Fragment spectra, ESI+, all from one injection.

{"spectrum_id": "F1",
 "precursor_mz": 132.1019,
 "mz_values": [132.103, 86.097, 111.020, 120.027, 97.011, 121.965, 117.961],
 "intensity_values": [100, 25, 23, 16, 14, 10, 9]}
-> [M+H]+ of C6H13NO2; a weak lead is Leucine, CC(C)CC(N)C(=O)O or something close to it. Elutes at 11.1 min.

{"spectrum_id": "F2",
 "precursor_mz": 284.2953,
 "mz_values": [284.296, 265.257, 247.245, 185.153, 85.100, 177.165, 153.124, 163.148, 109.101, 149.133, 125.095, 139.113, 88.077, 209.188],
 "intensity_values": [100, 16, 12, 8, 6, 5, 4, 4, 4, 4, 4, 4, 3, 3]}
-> Ion formula probably C18H38NO+. A better scan would help confirm this. Elutes at 10.8 min.

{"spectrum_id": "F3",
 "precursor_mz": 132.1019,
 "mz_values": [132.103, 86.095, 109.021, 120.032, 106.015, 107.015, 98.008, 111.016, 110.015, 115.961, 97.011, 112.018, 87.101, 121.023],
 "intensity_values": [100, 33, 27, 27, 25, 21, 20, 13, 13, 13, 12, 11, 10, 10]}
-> Ion formula probably C6H14NO2+. Some main peaks are unassigned, so the spectrum may be mixed. Elutes at 12.0 min.

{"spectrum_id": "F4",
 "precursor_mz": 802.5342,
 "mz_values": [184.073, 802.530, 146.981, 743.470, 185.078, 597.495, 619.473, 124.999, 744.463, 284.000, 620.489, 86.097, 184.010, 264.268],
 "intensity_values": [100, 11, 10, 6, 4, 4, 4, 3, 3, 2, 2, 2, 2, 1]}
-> Ion formula probably C44H78NNaO8P+. (p = 0.87). Elutes at 10.8 min.

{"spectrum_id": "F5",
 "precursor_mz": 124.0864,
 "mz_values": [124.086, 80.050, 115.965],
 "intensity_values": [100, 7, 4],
 "annotation": ["precursor", "C5H6N+", ""]}
-> C6H10N3+; most likely C6H9N3 as [M+H]+. No structure assigned. (p = 0.87). Elutes at 12.3 min.
Chance of each structure for C6H9N3 [M+H]+: benzene-1,3,5-triamine, Nc1cc(N)cc(N)c1, p=0.14; benzene-1,2,4-triamine, Nc1ccc(N)c(N)c1, p=0.06; benzene-1,2,3-triamine, Nc1cccc(N)c1N, p=0.04; not listed, p=0.76

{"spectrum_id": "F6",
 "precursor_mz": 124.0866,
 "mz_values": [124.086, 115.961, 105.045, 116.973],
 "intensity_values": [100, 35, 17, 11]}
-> Ion formula probably C6H10N3+. A better scan would help confirm this. Elutes at 10.7 min.

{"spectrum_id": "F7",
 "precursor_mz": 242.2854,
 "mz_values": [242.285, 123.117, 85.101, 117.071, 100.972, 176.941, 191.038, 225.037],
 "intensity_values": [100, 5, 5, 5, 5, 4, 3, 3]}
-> Ion formula probably C16H36N+. A better scan would help confirm this. Elutes at 11.5 min.

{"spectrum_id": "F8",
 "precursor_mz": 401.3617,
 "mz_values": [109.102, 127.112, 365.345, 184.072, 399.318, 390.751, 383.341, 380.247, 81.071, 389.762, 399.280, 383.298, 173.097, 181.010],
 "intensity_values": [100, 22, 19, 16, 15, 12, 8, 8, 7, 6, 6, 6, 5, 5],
 "annotation": ["C8H13+", "C8H15O+", "", "", "", "", "", "", "C6H9+", "", "", "", "", ""]}
-> Ion formula probably C24H49O4+. (p = 0.53). Elutes at 11.0 min.

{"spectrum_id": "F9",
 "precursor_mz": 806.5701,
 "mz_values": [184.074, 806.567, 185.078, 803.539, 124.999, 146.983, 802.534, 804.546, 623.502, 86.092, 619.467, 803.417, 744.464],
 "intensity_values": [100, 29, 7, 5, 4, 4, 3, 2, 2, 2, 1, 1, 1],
 "annotation": ["C5H15NO4P+", "precursor", "", "", "", "", "", "", "", "", "", "", ""]}
-> C46H81NO8P+; most likely C46H80NO8P as [M+H]+. No structure assigned. Class: Glycerophospholipids. A better scan would help confirm this. (p = 0.87). Elutes at 10.7 min.

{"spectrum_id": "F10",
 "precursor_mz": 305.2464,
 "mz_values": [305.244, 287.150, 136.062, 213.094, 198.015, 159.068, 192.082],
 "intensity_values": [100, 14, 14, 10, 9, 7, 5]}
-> Ion formula probably C18H34NaO2+. Another ion of the same compound would help confirm this. Elutes at 10.8 min.

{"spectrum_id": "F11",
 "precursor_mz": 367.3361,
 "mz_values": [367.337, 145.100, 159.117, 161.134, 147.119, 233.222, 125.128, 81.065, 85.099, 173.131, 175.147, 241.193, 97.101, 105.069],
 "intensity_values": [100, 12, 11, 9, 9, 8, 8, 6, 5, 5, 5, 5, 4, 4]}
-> Ion formula probably C27H43+. Elutes at 11.1 min.

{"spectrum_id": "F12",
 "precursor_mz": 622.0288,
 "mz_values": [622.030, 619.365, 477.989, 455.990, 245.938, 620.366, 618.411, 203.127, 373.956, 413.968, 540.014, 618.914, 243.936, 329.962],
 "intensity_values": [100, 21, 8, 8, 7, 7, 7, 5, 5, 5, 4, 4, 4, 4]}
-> No formula scored well. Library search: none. Elutes at 12.1 min.

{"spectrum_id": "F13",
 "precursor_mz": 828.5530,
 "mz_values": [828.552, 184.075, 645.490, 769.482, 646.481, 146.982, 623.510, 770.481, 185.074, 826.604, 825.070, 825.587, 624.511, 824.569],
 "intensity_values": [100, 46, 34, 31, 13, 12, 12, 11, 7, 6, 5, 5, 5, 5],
 "annotation": ["precursor", "", "C43H65O4+", "C43H71NaO8P+", "", "C2H5NaO4P+", "", "", "", "", "", "", "", ""]}
-> Ion formula probably C46H80NNaO8P+. (p = 0.89). Elutes at 11.6 min.

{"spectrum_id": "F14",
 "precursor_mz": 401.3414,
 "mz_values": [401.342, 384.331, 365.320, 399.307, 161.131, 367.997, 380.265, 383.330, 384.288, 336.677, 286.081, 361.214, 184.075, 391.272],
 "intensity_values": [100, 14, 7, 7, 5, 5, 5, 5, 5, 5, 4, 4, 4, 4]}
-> Ion formula probably C27H45O2+. Elutes at 11.4 min.

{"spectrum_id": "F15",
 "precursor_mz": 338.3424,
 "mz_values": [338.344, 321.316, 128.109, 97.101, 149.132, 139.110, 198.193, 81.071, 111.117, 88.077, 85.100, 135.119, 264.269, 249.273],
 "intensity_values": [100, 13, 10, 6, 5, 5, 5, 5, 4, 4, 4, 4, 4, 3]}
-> Composition C22H44NO+; not identified further. Elutes at 11.8 min.

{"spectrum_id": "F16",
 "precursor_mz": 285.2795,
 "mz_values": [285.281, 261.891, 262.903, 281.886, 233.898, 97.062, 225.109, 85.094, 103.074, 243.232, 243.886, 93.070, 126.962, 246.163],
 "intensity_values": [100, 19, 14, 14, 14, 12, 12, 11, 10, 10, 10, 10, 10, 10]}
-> Ion formula probably C18H37O2+. A better scan would help confirm this. Elutes at 11.5 min.

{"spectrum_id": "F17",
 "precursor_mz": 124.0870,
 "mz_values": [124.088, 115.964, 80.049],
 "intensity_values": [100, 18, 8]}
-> C6H10N3+; most likely C6H9N3 as [M+H]+. No structure assigned. Elutes at 11.7 min.

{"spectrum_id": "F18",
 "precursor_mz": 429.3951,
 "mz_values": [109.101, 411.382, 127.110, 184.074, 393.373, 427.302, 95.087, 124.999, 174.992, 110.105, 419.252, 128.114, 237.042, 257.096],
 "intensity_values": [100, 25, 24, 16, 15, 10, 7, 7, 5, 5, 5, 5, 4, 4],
 "annotation": ["C8H13+", "", "", "", "C26H49O2+", "", "", "", "", "", "", "", "", ""]}
-> Ion formula probably C26H53O4+. (p = 0.86). Elutes at 11.8 min.

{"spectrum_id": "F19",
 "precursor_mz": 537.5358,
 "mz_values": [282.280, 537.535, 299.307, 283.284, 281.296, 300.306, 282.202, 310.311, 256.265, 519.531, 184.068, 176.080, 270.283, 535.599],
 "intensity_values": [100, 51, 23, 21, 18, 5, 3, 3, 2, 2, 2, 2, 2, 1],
 "annotation": ["C18H36NO+", "precursor", "C18H39N2O+", "", "C18H37N2+", "", "", "", "", "", "", "", "", ""]}
-> [M+H]+ of C34H68N2O2; a weak lead is N-[2-(hexadecanoylamino)ethyl]hexadecanamide, CCCCCCCCCCCCCCCC(=O)NCCNC(=O)CCCCCCCCCCCCCCC or something close to it. A better scan would help confirm this. (p = 0.70). Elutes at 11.7 min.
Chance of each structure for C34H68N2O2 [M+H]+: N-[2-(hexadecanoylamino)ethyl]hexadecanamide, CCCCCCCCCCCCCCCC(=O)NCCNC(=O)CCCCCCCCCCCCCCC, p=0.70; not listed, p=0.30

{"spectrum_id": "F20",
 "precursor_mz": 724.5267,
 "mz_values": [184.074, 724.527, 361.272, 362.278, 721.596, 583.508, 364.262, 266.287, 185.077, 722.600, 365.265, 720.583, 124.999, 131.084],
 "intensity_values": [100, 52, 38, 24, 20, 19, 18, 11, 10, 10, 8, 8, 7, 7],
 "annotation": ["C5H15NO4P+", "precursor", "", "", "", "C39H67O3+", "C18H39NO4P+", "", "", "", "", "", "C2H6O4P+", ""]}
-> Composition C41H75NO7P+; not identified further. A better scan would help confirm this. (p = 0.97). Elutes at 11.6 min.

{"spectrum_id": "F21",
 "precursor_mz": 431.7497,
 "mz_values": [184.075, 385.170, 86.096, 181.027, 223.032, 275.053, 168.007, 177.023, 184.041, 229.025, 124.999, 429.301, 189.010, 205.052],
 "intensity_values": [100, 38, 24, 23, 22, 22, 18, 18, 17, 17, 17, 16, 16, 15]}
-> By mass alone: 86.096 C5H12N+. No formula scored well. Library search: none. Elutes at 11.7 min.

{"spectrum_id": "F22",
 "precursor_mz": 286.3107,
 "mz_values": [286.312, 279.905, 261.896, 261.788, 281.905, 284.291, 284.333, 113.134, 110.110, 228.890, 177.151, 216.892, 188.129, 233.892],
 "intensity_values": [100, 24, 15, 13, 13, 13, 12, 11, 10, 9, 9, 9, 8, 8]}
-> Ion formula probably C18H40NO+. A better scan would help confirm this. Elutes at 11.2 min.

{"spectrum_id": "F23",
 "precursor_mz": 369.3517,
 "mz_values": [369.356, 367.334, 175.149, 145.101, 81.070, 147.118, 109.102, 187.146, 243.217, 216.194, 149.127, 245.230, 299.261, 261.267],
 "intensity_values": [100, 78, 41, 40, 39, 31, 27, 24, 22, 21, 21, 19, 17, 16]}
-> By mass alone: 145.101 C11H13+, 81.070 C6H9+. No formula scored well. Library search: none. Elutes at 11.2 min.

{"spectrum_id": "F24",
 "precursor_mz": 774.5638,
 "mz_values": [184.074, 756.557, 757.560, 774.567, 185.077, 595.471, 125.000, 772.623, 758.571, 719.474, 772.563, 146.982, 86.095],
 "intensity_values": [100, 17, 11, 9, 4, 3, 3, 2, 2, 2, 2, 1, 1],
 "annotation": ["C5H15NO4P+", "C42H79NO8P+", "C42H80NO8P+•", "precursor", "", "", "", "", "", "", "", "", ""]}
-> C42H81NO9P+; most likely C42H80NO9P as [M+H]+. No structure assigned. Class: Glycerophospholipids. (p = 0.97). Elutes at 11.7 min.

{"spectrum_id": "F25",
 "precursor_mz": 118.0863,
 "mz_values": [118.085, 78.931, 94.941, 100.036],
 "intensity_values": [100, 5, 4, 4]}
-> Composition C5H12NO2+; not identified further. Elutes at 11.5 min.

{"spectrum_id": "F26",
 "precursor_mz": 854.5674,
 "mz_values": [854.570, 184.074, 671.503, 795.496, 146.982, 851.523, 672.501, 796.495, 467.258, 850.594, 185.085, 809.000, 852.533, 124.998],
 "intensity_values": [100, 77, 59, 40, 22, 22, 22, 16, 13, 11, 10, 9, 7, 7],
 "annotation": ["precursor", "", "", "C45H73NaO8P+", "C2H5NaO4P+", "", "", "", "", "", "", "", "", ""]}
-> Ion formula probably C48H82NNaO8P+. Class: Glycerophospholipids. (p = 0.74). Elutes at 12.0 min.

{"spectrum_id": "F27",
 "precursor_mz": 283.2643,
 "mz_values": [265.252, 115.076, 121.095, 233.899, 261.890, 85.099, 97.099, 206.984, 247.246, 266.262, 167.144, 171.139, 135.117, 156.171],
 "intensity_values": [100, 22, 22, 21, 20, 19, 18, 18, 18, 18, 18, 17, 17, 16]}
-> Ion formula probably C18H35O2+. Elutes at 10.9 min.

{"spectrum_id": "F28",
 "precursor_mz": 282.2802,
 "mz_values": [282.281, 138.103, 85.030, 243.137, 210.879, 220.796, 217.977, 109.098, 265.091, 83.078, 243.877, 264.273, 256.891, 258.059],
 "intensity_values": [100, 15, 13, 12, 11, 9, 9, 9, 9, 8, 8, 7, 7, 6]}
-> Ion formula probably C18H36NO+. A better scan would help confirm this. Elutes at 11.5 min.

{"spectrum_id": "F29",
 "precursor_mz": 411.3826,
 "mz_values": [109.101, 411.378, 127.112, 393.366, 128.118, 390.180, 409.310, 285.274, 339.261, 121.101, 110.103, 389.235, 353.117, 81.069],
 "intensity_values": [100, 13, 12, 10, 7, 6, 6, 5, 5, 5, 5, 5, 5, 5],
 "annotation": ["C8H13+", "", "C8H15O+", "", "", "", "", "", "", "C9H13+", "", "", "", ""]}
-> Ion formula probably C26H51O3+. (p = 0.53). Elutes at 11.8 min.
Chance of each structure for C26H50O3 [M+H]+: 4-(oxolan-2-yl)butan-2-yl octadecanoate, CCCCCCCCCCCCCCCCCC(=O)OC(C)CCC1CCCO1, p=0.07; octyl (Z,12R)-12-hydroxyoctadec-9-enoate, CCCCCCCCOC(=O)CCCCCCCC=CCC(O)CCCCCC, p=0.03; not listed, p=0.90

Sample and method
Organism: Mus musculus
Acquired on: Bruker impact HD (Q-TOF)
Preparation in this study: Untargeted LC-MS/MS on a Bruker impact HD Q-TOF of extracts from maternal and fetal tissues, serum, urine, feces and cecal content.
Material: fetal liver
Time: embryonic day 17.5
Title: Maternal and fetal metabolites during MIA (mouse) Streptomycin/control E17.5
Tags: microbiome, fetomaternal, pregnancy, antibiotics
